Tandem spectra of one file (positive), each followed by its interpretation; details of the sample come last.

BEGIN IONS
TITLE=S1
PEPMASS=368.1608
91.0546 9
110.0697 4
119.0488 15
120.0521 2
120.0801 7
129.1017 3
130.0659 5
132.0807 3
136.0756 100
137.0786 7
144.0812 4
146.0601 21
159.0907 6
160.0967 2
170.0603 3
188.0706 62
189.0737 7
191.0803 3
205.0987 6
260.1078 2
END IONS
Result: [M+H]+ of C20H21N3O4; probably YW dipeptide, NC(Cc1ccc(O)cc1)C(=O)NC(Cc1c[nH]c2ccccc12)C(=O)O or a near isomer. Class: Carboxylic acids and derivatives. (p = 0.73). RT 3.8 min.
Candidates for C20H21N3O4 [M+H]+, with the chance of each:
  YW dipeptide, NC(Cc1ccc(O)cc1)C(=O)NC(Cc1c[nH]c2ccccc12)C(=O)O (0.73)
  other (0.27)
Assigned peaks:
  188.0706 C11H10NO2+
  159.0907 C10H11N2+
  146.0601 C9H8NO+
  144.0812 C10H10N+
  136.0756 C8H10NO+
  130.0659 C9H8N+
  120.0801 C8H10N+
  119.0488 C8H7O+
  91.0546 C7H7+

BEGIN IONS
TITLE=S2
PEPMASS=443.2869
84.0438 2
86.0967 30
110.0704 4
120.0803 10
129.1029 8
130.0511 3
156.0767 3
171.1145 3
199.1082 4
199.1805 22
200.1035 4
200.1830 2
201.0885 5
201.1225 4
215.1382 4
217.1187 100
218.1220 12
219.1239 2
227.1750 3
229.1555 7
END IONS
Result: Ion C21H39N4O6+, likely [M+H]+ of C21H38N4O6; structure open. (p = 0.95). RT 3.5 min.
Candidates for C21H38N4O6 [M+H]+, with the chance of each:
  CCC(C)C(N)C(=O)NC(C(=O)N1CCCC1C(=O)NC(C(=O)O)C(C)O)C(C)CC (in silico) (0.04)
  CCC(C)C(NC(=O)C(N)CC(C)C)C(=O)N1CCCC1C(=O)NC(C(=O)O)C(C)O (in silico) (0.03)
  CC(C)CC(N)C(=O)NC(CC(C)C)C(=O)N1CCCC1C(=O)NC(C(=O)O)C(C)O (in silico) (0.03)
  other (0.90)
Assigned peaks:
  229.1555 C11H21N2O3+
  217.1187 C9H17N2O4+
  199.1805 C11H23N2O+
  129.1029 C6H13N2O+
  120.0803 C8H10N+
  110.0704 C5H8N3+
  86.0967 C5H12N+

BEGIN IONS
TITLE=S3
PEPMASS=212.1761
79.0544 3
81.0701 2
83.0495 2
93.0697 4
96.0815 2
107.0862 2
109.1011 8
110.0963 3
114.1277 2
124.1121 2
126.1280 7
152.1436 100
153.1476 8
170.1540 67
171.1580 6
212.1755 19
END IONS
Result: Ion C11H22N3O+, likely [M+H]+ of C11H21N3O; structure open. (p = 0.76). RT 4.2 min.
Candidates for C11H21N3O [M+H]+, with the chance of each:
  6-epi-monanchorin, CCCCCC1OC2CCC1NC(=N)N2 (0.41)
  5-pentyl-9-oxa-2,4-diazabicyclo[4.2.1]non-2-en-3-amine, CCCCCC1N=C(N)NC2CCC1O2 (0.13)
  other (0.46)
Assigned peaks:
  212.1755 C11H22N3O+ precursor
  170.1540 C10H20NO+
  152.1436 C10H18N+
  126.1280 C8H16N+
  109.1011 C8H13+
  93.0697 C7H9+

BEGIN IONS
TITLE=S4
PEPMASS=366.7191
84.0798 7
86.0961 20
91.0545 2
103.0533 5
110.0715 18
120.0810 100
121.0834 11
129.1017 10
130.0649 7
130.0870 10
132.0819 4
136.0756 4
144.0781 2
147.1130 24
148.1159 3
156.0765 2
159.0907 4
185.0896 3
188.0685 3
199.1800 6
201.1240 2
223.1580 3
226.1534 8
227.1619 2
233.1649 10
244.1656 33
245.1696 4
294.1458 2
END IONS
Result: Fragments with one fitting formula: 147.1130 C6H15N2O2+, 130.0649 C9H8N+, 120.0810 C8H10N+, 110.0715 C5H8N3+, 86.0961 C5H12N+. Commonly read as 120.0810 (phenylalanine immonium), 110.0715 (histidine immonium), 86.0961 (leucine or isoleucine immonium), though other structures fit. RT 3.9 min.

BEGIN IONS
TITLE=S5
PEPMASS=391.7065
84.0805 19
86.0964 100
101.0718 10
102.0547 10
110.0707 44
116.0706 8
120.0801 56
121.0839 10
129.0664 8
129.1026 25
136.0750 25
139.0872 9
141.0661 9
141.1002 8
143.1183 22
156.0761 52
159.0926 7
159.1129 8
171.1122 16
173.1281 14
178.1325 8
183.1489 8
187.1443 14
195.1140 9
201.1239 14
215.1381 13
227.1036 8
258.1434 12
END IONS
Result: Fragments with one fitting formula: 173.1281 C8H17N2O2+, 159.1129 C7H15N2O2+, 143.1183 C7H15N2O+, 141.0661 C6H9N2O2+, 129.1026 C6H13N2O+, 129.0664 C5H9N2O2+, 116.0706 C5H10NO2+, 110.0707 C5H8N3+, 102.0547 C4H8NO2+, 86.0964 C5H12N+, 84.0805 C5H10N+. Commonly read as 110.0707 (histidine immonium), 86.0964 (leucine or isoleucine immonium), 84.0805 (lysine or pipecolate immonium), though other structures fit. RT 3.6 min.

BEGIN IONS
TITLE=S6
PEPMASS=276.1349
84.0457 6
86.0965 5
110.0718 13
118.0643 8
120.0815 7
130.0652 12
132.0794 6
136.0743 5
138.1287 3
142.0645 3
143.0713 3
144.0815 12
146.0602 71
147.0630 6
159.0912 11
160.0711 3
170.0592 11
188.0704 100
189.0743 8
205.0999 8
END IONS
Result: [M+H]+ of C14H17N3O3; probably Alanyl-tryptophan, CC(N)C(=O)NC(Cc1c[nH]c2ccccc12)C(=O)O or a near isomer. Class: Carboxylic acids and derivatives. (p = 0.71). RT 3.4 min.
Candidates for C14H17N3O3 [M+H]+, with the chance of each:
  Alanyl-tryptophan, CC(N)C(=O)NC(Cc1c[nH]c2ccccc12)C(=O)O (0.71)
  other (0.29)
Assigned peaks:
  188.0704 C11H10NO2+
  170.0592 C11H8NO+
  159.0912 C10H11N2+
  146.0602 C9H8NO+
  144.0815 C10H10N+
  130.0652 C9H8N+
  120.0815 C8H10N+
  118.0643 C8H8N+
  110.0718 C5H8N3+
  86.0965 C5H12N+

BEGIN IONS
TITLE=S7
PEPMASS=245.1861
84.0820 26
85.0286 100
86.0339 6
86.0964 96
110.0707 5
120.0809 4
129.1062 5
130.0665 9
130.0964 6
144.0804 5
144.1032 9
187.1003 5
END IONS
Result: Ion C12H25N2O3+, likely [M+H]+ of C12H24N2O3; structure open. A better scan would help confirm this. (p = 0.80). RT 3.4 min.
Candidates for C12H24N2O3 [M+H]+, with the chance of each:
  Leucylleucine, CC(C)CC(N)C(=O)NC(CC(C)C)C(=O)O (0.29)
  other (0.71)
Assigned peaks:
  120.0809 C8H10N+
  86.0964 C5H12N+
  85.0286 C4H5O2+

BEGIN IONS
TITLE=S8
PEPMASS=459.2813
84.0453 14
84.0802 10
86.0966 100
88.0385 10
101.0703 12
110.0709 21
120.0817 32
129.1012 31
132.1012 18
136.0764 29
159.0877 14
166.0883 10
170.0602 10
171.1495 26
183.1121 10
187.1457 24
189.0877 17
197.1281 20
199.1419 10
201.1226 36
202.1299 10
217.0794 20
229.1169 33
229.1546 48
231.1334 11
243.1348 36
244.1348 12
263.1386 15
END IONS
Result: Ion C21H39N4O7+, likely [M+H]+ of C21H38N4O7; structure open. A better scan would help confirm this. (p = 0.81). RT 3.8 min.
Assigned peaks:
  243.1348 C11H19N2O4+
  231.1334 C10H19N2O4+
  229.1546 C11H21N2O3+
  201.1226 C9H17N2O3+
  197.1281 C10H17N2O2+
  189.0877 C7H13N2O4+
  183.1121 C9H15N2O2+
  171.1495 C9H19N2O+
  170.0602 C11H8NO+
  159.0877 C5H11N4O2+
  136.0764 C8H10NO+
  132.1012 C6H14NO2+
  120.0817 C8H10N+
  110.0709 C5H8N3+
  101.0703 C4H9N2O+
  88.0385 C3H6NO2+
  86.0966 C5H12N+
  84.0802 C5H10N+
  84.0453 C4H6NO+

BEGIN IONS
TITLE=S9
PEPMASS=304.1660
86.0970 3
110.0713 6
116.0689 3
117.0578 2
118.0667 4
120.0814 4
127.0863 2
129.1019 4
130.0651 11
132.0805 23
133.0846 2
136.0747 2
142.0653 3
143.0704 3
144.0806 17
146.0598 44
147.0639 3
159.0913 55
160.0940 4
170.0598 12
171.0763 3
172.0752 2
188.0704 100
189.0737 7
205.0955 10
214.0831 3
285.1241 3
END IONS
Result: Tentatively Val-trp, CC(C)C(N)C(=O)NC(Cc1c[nH]c2ccccc12)C(=O)O or a related isomer (C16H21N3O3, [M+H]+). (p = 0.62). RT 3.7 min.
Candidates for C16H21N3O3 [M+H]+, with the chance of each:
  Val-trp, CC(C)C(N)C(=O)NC(Cc1c[nH]c2ccccc12)C(=O)O (0.62)
  2-(2-aminopentanoylamino)-3-(1H-indol-3-yl)propanoic acid, CCCC(N)C(=O)NC(Cc1c[nH]c2ccccc12)C(=O)O (0.07)
  tryptophylvaline, CC(C)C(NC(=O)C(N)Cc1c[nH]c2ccccc12)C(=O)O (0.04)
  other (0.27)
Assigned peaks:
  188.0704 C11H10NO2+
  170.0598 C11H8NO+
  159.0913 C10H11N2+
  146.0598 C9H8NO+
  144.0806 C10H10N+
  132.0805 C9H10N+
  130.0651 C9H8N+
  129.1019 C6H13N2O+
  110.0713 C5H8N3+

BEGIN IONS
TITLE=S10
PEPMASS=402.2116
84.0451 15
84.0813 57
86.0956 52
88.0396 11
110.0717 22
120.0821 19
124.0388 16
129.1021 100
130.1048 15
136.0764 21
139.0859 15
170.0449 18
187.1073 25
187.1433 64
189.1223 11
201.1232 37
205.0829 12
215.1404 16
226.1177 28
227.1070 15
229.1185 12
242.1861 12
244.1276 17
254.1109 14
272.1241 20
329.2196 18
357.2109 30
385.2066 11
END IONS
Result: Fragments with one fitting formula: 170.0449 C7H8NO4+, 129.1021 C6H13N2O+, 88.0396 C3H6NO2+, 84.0813 C5H10N+. Commonly read as 84.0813 (lysine or pipecolate immonium), though other structures fit. RT 3.3 min.

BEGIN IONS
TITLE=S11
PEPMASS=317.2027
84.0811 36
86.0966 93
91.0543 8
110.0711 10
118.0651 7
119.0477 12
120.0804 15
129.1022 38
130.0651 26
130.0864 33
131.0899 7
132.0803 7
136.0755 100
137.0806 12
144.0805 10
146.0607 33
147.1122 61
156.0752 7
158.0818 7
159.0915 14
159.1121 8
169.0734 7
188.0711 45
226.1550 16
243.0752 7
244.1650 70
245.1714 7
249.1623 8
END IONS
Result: Fragments with one fitting formula: 159.0915 C10H11N2+, 147.1122 C6H15N2O2+, 144.0805 C10H10N+, 132.0803 C9H10N+, 130.0864 C6H12NO2+, 130.0651 C9H8N+, 120.0804 C8H10N+, 118.0651 C8H8N+, 110.0711 C5H8N3+, 91.0543 C7H7+, 86.0966 C5H12N+, 84.0811 C5H10N+. Commonly read as 130.0651 (indole methylene), 86.0966 (leucine or isoleucine immonium), 84.0811 (lysine or pipecolate immonium), though other structures fit. RT 3.4 min.

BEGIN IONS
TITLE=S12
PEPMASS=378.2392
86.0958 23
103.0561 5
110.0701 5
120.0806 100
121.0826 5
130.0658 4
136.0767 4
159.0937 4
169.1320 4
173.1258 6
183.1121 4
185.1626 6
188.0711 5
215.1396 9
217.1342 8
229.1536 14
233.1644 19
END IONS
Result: Tentatively Phe-Leu-Val, CC(C)CC(NC(=O)C(N)Cc1ccccc1)C(=O)NC(C(=O)O)C(C)C or a related isomer (C20H31N3O4, [M+H]+). (p = 0.52). RT 4.1 min.
Assigned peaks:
  233.1644 C14H21N2O+
  217.1342 C13H17N2O+
  215.1396 C10H19N2O3+
  188.0711 C11H10NO2+
  183.1121 C9H15N2O2+
  136.0767 C8H10NO+
  130.0658 C9H8N+
  120.0806 C8H10N+
  86.0958 C5H12N+

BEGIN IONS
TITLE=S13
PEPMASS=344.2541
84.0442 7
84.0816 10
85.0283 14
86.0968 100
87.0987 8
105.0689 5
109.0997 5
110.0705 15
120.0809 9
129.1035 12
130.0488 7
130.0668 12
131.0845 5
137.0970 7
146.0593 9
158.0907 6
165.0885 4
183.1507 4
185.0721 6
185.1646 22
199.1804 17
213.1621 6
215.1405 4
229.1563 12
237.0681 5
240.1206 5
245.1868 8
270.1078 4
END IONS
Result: Ion C17H34N3O4+, likely [M+H]+ of C17H33N3O4; structure open. (p = 0.77). RT 3.9 min.
Candidates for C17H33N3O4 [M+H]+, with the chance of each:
  Ile-Ile-Val, CCC(C)C(N)C(=O)NC(C(=O)NC(C(=O)O)C(C)C)C(C)CC (0.21)
  Leu-Val-Ile, CCC(C)C(NC(=O)C(NC(=O)C(N)CC(C)C)C(C)C)C(=O)O (0.05)
  Leu-Ile-Val, CCC(C)C(NC(=O)C(N)CC(C)C)C(=O)NC(C(=O)O)C(C)C (0.05)
  Ile-Val-Ile, CCC(C)C(N)C(=O)NC(C(=O)NC(C(=O)O)C(C)CC)C(C)C (0.04)
  other (0.65)
Assigned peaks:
  245.1868 C12H25N2O3+
  199.1804 C11H23N2O+
  185.1646 C10H21N2O+
  146.0593 C9H8NO+
  137.0970 C9H13O+
  120.0809 C8H10N+
  110.0705 C5H8N3+
  105.0689 C8H9+
  86.0968 C5H12N+
  85.0283 C4H5O2+
  84.0816 C5H10N+
  84.0442 C4H6NO+

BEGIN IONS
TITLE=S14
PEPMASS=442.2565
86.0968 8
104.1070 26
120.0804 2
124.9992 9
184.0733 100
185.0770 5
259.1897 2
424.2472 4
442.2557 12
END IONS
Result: Tentatively the lipid LPC 11:0;O (C19H40NO8P, [M+H]+). (p = 0.62). RT 4.3 min.
Assigned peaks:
  442.2557 C19H41NO8P+ precursor
  184.0733 C5H15NO4P+
  124.9992 C2H6O4P+
  104.1070 C5H14NO+
  86.0968 C5H12N+

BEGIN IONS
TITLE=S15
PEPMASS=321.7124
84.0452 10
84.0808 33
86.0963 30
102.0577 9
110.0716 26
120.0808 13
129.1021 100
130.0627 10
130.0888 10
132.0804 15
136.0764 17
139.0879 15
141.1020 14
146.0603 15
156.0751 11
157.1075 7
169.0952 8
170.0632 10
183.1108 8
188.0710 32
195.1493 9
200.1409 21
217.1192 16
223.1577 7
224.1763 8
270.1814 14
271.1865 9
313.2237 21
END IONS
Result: Fragments with one fitting formula: 120.0808 C8H10N+, 110.0716 C5H8N3+, 86.0963 C5H12N+, 84.0808 C5H10N+. Commonly read as 110.0716 (histidine immonium), 86.0963 (leucine or isoleucine immonium), 84.0808 (lysine or pipecolate immonium), though other structures fit. RT 3.5 min.

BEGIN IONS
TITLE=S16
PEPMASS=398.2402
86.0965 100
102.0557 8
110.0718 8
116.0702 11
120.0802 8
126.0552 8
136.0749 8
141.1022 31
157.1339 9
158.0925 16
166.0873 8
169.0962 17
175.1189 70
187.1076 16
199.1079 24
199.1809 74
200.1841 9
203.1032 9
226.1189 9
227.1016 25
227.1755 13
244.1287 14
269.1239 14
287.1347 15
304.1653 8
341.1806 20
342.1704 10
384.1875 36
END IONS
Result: Fragments with one fitting formula: 158.0925 C6H12N3O2+, 157.1339 C8H17N2O+, 141.1022 C7H13N2O+, 126.0552 C6H8NO2+, 116.0702 C5H10NO2+, 86.0965 C5H12N+. Commonly read as 86.0965 (leucine or isoleucine immonium), though other structures fit. Candidate ion formulas, none certain: C18H32N5O5+ 0.21. RT 3.4 min.

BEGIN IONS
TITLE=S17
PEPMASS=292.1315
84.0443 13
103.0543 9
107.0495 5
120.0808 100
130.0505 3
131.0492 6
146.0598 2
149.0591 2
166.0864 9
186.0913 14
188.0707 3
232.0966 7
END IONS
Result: Fragments with one fitting formula: 120.0808 C8H10N+, 103.0543 C8H7+, 84.0443 C4H6NO+. Commonly read as 120.0808 (phenylalanine immonium), though other structures fit. Candidate ion formulas, none certain: C12H23NO5P+ 0.44. RT 3.3 min.

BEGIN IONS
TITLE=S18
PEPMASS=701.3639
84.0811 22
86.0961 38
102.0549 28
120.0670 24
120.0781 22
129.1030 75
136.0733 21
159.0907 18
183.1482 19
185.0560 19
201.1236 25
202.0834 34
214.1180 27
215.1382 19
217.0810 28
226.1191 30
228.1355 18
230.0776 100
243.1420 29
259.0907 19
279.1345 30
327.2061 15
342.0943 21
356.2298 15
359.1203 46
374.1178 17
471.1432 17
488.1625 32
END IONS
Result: Fragments with one fitting formula: 102.0549 C4H8NO2+, 86.0961 C5H12N+, 84.0811 C5H10N+. Commonly read as 84.0811 (lysine or pipecolate immonium), though other structures fit. RT 4.1 min.

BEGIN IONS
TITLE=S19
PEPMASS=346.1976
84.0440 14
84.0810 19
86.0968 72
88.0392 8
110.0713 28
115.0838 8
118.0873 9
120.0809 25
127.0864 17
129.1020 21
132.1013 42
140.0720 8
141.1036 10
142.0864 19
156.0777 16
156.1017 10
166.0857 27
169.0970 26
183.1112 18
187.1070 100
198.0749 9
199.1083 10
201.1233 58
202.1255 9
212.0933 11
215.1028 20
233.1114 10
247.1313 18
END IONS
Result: Tentatively Leu-Asp-Val, CC(C)CC(N)C(=O)NC(CC(=O)O)C(=O)NC(C(=O)O)C(C)C or a related isomer (C15H27N3O6, [M+H]+). (p = 0.51). RT 3.5 min.
Assigned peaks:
  247.1313 C13H17N3O2+•
  215.1028 C9H15N2O4+
  201.1233 C9H17N2O3+
  199.1083 C9H15N2O3+
  187.1070 C8H15N2O3+
  169.0970 C8H13N2O2+
  166.0857 C9H12NO2+
  156.1017 C8H14NO2+
  142.0864 C7H12NO2+
  132.1013 C6H14NO2+
  129.1020 C6H13N2O+
  127.0864 C6H11N2O+
  120.0809 C8H10N+
  110.0713 C5H8N3+
  88.0392 C3H6NO2+
  86.0968 C5H12N+
  84.0810 C5H10N+
  84.0440 C4H6NO+

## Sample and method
Organism: Kyphosus
Acquired on: maXis
Gut section: midgut
Extract: 50% MeOH/H2O
Method: polar C18, ESI positive, DDA, maXis HD
Material: gut digesta
Project: Fishgut Samples from Kona June 2019
Accession: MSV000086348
